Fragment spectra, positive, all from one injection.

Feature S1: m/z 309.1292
70.0652 Th, 94 (C4H8N+)
84.0444 Th, 96 (C4H6NO+)
84.0808 Th, 948 (C5H10N+)
128.0707 Th, 301 (C6H10NO2+)
130.0525 Th, 165 (C8H6N2+•)
130.0864 Th, 891 (C6H12NO2+)
136.0762 Th, 167 (C8H10NO+)
147.0764 Th, 104 (C5H11N2O3+)
147.1131 Th, 67 (C6H15N2O2+)
196.0612 Th, 106 (C9H10NO4+)
208.0594 Th, 153
210.1130 Th, 389
213.1249 Th, 192
225.0850 Th, 196
225.1245 Th, 482
255.1359 Th, 75
273.1486 Th, 184
291.1587 Th, 999
C11H21N2O8+; most likely C11H20N2O8 as [M+H]+. No structure assigned. Confidence 0.78. The spectrum may be mixed. Observed at 140 s. CE 32.

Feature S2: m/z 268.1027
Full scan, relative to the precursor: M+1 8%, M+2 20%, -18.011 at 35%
84.0447 Th, 259 (C4H6NO+)
86.0965 Th, 81 (C5H12N+)
88.0399 Th, 82 (C3H6NO2+)
106.0498 Th, 111 (C3H8NO3+)
110.0715 Th, 122
126.0557 Th, 197 (C6H8NO2+)
130.0502 Th, 341 (C5H8NO3+)
142.0501 Th, 219 (C6H8NO3+)
147.0911 Th, 163
160.0617 Th, 224
172.0608 Th, 999 (C7H10NO4+ (C2H8O4 lost))
206.1288 Th, 89
214.0709 Th, 124 (C9H12NO5+ (3 H2O lost))
222.1218 Th, 209
224.1401 Th, 142
232.0818 Th, 447 (C9H14NO6+ (2 H2O lost))
250.0939 Th, 774
253.8824 Th, 173
C9H18NO8+; most likely C9H17NO8 as [M+H]+. No structure assigned. Confidence 0.78. Observed at 136 s. CE 32.
Ranked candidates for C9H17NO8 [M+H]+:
47% Neuraminic acid, NC1C(O)CC(O)(C(=O)O)OC1C(O)C(O)CO
20% 5-amino-4,6,7,8,9-pentahydroxy-2-oxononanoic acid, NC(C(O)CC(=O)C(=O)O)C(O)C(O)C(O)CO
33% other

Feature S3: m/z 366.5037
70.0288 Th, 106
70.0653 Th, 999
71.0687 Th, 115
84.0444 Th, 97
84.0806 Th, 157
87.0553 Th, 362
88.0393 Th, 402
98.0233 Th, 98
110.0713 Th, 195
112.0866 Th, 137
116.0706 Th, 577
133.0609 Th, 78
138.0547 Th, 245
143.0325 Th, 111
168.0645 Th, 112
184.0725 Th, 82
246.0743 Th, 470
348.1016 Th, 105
Small ions: 138.0547 C7H8NO2+, 116.0706 C5H10NO2+, 112.0866 C5H10N3+, 110.0713 C5H8N3+, 98.0233 C4H4NO2+, 88.0393 C3H6NO2+, 87.0553 C3H7N2O+, 84.0806 C5H10N+, 84.0444 C4H6NO+, 70.0653 C4H8N+, 70.0288 C3H4NO+. Possible markers: 110.0713 (histidine immonium), 84.0806 (lysine or pipecolate immonium), 70.0653 (proline immonium). No formula scored well. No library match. The spectrum may be mixed. Observed at 126 s. CE 32.

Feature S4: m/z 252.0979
84.0445 Th, 97 (C4H6NO+)
110.0724 Th, 73
136.0760 Th, 72 (C8H10NO+)
163.0741 Th, 98
175.1195 Th, 47
199.0955 Th, 59
206.0925 Th, 999 (C10H12N3O2+ (CH2O2 lost))
221.1034 Th, 61
249.0984 Th, 62
252.0979 Th, 545 (precursor)
Ion formula probably C11H14N3O4+. Class: Carboxylic acids and derivatives. Confidence 0.81. The spectrum may be mixed. Observed at 149 s. CE 32.

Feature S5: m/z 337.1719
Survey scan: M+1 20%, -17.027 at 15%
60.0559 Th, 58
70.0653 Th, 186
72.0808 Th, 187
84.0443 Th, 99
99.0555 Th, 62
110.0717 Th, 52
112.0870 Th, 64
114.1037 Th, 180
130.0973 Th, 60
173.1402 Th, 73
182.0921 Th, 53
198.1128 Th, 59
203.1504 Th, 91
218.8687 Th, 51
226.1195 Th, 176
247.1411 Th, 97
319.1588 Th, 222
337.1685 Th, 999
Small ions: 173.1402 C7H17N4O+, 130.0973 C5H12N3O+, 112.0870 C5H10N3+, 110.0717 C5H8N3+, 99.0555 C4H7N2O+, 84.0443 C4H6NO+, 72.0808 C4H10N+, 70.0653 C4H8N+. Possible markers: 110.0717 (histidine immonium), 84.0443 (glutamate or glutamine fragment), 70.0653 (proline immonium). No formula scored well. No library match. Observed at 146 s. CE 32.

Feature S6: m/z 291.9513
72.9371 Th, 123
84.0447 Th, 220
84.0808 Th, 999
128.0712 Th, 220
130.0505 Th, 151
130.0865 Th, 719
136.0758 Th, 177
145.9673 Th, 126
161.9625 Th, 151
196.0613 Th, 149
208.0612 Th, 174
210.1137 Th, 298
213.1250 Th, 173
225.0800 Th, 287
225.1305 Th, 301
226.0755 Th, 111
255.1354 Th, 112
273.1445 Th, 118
Likely inorganic or metal-containing ion. A better scan would help confirm this. Confidence 0.78. Observed at 139 s. CE 32.

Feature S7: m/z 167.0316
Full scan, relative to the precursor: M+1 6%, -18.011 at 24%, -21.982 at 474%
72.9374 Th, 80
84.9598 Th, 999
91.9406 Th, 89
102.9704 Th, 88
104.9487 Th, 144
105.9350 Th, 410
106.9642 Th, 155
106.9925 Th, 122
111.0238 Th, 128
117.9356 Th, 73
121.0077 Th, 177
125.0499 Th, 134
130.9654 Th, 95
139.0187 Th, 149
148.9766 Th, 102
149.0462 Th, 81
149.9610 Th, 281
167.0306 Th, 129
Likely inorganic or metal-containing ion. Confidence 0.80. Observed at 127 s. CE 32.

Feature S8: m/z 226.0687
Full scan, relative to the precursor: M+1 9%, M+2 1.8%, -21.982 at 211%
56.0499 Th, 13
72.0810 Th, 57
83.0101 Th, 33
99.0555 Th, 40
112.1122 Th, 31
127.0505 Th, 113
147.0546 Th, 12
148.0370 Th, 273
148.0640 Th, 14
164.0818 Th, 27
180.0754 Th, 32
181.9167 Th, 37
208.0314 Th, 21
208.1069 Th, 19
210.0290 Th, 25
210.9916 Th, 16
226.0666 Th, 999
Small ions: 72.0810 C4H10N+. No formula scored well. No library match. Observed at 137 s. CE 32.

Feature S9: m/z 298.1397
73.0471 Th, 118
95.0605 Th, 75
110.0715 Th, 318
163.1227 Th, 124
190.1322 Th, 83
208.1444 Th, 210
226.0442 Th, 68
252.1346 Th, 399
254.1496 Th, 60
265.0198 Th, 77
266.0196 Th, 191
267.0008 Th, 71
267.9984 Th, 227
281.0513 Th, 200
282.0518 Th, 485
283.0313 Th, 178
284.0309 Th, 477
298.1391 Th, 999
Precursor loses CH2O2 to 252.1346. Small ions: 163.1227 C10H15N2+, 110.0715 C5H8N3+, 95.0605 C5H7N2+. Possible markers: 110.0715 (histidine immonium). No formula scored well. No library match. The spectrum may be mixed. Observed at 141 s. CE 32.

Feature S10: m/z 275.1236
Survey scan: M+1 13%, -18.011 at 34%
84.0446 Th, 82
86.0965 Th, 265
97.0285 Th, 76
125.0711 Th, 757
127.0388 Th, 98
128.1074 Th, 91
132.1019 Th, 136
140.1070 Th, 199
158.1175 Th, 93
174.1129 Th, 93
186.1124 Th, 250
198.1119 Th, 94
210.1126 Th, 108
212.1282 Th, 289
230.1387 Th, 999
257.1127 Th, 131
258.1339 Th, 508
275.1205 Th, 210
Ion formula C11H19N2O6+; adduct and structure open. A better scan would help confirm this. Observed at 127 s. CE 32.

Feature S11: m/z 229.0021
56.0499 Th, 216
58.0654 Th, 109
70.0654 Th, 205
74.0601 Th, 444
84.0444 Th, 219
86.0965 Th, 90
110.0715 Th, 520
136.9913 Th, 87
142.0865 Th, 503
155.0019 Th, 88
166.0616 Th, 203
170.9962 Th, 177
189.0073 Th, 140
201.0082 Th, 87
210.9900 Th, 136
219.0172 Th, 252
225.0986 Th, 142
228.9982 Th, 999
No formula scored well. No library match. The spectrum may be mixed. Observed at 127 s. CE 32.

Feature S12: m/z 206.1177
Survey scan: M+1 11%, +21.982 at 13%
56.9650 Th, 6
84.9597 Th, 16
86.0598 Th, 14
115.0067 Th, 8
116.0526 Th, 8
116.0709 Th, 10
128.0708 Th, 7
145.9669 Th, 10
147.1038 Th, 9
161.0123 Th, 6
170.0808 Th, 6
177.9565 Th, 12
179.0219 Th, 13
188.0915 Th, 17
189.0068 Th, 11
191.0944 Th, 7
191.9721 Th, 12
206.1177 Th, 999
Ion formula probably C12H16NO2+. This spectrum alone may not be enough to confirm it. Observed at 140 s. CE 32.

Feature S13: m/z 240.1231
84.0807 Th, 74 (C5H10N+)
86.0964 Th, 47 (C5H12N+)
129.1027 Th, 62
164.1071 Th, 70 (C10H14NO+ (C2H4O3 lost))
181.0473 Th, 230
194.1190 Th, 68
204.1350 Th, 48
210.1126 Th, 999 (C11H16NO3+ (CH2O lost))
240.1252 Th, 210 (precursor)
Ion formula probably C12H18NO4+. Confidence 0.70. The spectrum may be mixed. Observed at 130 s. CE 32.

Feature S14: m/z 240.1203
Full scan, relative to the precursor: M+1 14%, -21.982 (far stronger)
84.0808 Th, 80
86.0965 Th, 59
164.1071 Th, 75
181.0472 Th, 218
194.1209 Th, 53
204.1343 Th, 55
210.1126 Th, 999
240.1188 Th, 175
Ion formula C10H19NNaO4+; adduct and structure open. A better scan would help confirm this. Observed at 128 s. CE 32.

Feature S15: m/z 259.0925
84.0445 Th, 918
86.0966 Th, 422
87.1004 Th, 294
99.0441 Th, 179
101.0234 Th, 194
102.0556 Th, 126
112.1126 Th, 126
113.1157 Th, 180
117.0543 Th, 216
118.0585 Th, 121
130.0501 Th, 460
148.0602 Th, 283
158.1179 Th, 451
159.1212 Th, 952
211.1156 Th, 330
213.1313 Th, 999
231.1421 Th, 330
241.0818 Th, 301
Ion formula probably C10H15N2O6+. This spectrum alone may not be enough to confirm it. The spectrum may be mixed. Observed at 125 s. CE 32.

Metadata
Organism: Homo sapiens
Mass spectrometer: Thermo Q Exactive HF-X Orbitrap
Study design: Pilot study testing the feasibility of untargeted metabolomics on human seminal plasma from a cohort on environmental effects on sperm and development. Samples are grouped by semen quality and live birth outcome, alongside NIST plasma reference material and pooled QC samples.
Clinical group: low semen quality
Birth outcome: Not-live birth
Material: seminal plasma
Sample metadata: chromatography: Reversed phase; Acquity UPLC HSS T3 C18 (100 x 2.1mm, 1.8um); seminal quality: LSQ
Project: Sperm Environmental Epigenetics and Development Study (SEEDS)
